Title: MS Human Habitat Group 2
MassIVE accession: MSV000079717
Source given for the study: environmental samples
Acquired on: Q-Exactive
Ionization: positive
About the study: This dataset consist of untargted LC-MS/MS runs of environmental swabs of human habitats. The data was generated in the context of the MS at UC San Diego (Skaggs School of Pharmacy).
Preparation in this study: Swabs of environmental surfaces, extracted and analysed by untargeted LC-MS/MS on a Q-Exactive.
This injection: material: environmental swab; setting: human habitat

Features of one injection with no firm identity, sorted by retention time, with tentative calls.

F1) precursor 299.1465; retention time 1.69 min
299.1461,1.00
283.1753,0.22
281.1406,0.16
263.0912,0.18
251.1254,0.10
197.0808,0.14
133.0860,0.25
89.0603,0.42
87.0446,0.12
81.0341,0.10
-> Small ions: 89.0603 C4H9O2+, 87.0446 C4H7O2+, 81.0341 C5H5O+. Commonly read as 89.0603 (polyethylene glycol unit), though other structures fit. No formula scored well. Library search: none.

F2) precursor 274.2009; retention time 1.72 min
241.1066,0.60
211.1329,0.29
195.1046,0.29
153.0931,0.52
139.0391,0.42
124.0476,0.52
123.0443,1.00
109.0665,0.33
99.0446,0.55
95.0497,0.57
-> Small ions: 99.0446 C5H7O2+. No formula scored well. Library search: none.

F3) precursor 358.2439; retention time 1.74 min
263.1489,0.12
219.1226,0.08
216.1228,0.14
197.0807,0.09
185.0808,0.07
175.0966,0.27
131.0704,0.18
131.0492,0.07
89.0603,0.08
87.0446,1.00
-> Small ions: 131.0704 C6H11O3+, 89.0603 C4H9O2+, 87.0446 C4H7O2+. No formula scored well. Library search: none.

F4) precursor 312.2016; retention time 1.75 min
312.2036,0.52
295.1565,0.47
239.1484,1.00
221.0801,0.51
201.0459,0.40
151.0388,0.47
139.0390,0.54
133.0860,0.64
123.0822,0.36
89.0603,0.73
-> Composition C13H30NO7+; not identified further. This scan alone may not settle the call.

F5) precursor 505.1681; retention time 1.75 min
505.1681,0.73 (precursor)
325.1046,0.13 (C17H18NaO5+ (loss of C6H12O6))
291.0901,0.06
204.0594,0.07
203.0526,1.00 (C6H12NaO6+)
185.0810,0.22 (C9H13O4+)
181.0522,0.08
139.0390,0.21 (C7H7O3+)
137.0598,0.21 (C8H9O2+)
123.0457,0.08
-> Tentatively Hovetrichoside A, COc1cc(C(CO)C(OC2OC(CO)C(O)C(O)C2O)c2ccc(O)c(OC)c2)ccc1O or a related isomer (C23H30O11, [M+Na]+).
Candidates for C23H30O11 [M+Na]+, with the chance of each: Hovetrichoside A, COc1cc(C(CO)C(OC2OC(CO)C(O)C(O)C2O)c2ccc(O)c(OC)c2)ccc1O 62%; other 38%

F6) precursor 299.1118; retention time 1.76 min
299.1147,0.41 (precursor)
263.0912,1.00 (C14H15O5+ (loss of 2 H2O))
251.0921,0.29 (C13H15O5+ (loss of CH4O2))
197.0809,0.79 (C10H13O4+ (loss of C4H6O3))
194.0575,0.44 (C10H10O4+•)
182.0575,0.32 (C9H10O4+•)
133.0861,0.32
89.0603,0.50 (C4H9O2+)
87.0447,0.38 (C4H7O2+)
81.0341,0.44 (C5H5O+)
-> Best ion formula, uncertain: C14H19O7+. This scan alone may not settle the call.

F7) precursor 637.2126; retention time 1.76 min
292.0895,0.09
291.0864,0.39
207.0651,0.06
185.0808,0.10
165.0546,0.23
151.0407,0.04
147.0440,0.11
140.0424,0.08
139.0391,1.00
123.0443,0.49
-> Small ions: 139.0391 C7H7O3+, 123.0443 C7H7O2+. No formula scored well. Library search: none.

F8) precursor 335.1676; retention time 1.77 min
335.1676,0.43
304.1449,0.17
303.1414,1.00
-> Mass differences fit CH4O to 303.1414. Formula candidates: C13H28NaO8+ (66% of fragment height); C19H27O3S+ (66% of fragment height). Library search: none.
